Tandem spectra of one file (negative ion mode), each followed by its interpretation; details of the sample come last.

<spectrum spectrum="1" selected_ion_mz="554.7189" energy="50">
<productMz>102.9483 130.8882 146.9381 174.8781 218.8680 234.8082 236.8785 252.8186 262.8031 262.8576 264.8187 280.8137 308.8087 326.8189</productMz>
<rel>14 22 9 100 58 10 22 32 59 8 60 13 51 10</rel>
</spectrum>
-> Reads as inorganic or metal-containing ion. Estimated probability 0.65.

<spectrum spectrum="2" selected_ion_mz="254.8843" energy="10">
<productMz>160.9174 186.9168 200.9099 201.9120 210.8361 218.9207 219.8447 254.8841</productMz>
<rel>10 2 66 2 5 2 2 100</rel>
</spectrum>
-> Reads as inorganic or metal-containing ion. Estimated probability 0.65.

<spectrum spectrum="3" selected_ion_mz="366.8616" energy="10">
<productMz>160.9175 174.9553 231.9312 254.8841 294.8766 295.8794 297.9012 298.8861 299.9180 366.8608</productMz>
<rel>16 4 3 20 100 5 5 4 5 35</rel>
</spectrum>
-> Reads as inorganic or metal-containing ion. Estimated probability 0.80.

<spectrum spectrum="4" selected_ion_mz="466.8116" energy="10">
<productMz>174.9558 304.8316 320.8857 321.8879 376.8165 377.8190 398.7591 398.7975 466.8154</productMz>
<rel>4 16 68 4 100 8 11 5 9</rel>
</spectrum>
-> Reads as inorganic or metal-containing ion. Estimated probability 0.80.

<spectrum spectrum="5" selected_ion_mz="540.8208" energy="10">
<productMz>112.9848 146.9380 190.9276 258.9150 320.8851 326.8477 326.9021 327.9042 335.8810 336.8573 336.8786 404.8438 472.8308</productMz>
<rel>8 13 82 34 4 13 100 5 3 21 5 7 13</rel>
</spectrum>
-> Reads as inorganic or metal-containing ion. Estimated probability 0.65.

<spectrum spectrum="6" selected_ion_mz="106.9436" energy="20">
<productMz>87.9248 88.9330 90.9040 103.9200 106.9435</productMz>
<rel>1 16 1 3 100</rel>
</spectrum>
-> Reads as inorganic or metal-containing ion. Estimated probability 0.65.

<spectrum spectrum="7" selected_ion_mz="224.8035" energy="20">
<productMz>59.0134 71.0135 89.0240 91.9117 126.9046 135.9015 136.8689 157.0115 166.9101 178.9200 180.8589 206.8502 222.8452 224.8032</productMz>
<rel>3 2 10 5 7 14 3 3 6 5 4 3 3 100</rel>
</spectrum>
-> Reads as inorganic or metal-containing ion. Estimated probability 0.65.

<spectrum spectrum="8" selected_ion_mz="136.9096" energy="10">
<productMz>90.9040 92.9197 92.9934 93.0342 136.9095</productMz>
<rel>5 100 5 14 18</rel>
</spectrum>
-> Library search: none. No formula scored well. Losses from the precursor: CO2 to 92.9197.

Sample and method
Study organism: Homo sapiens
Study: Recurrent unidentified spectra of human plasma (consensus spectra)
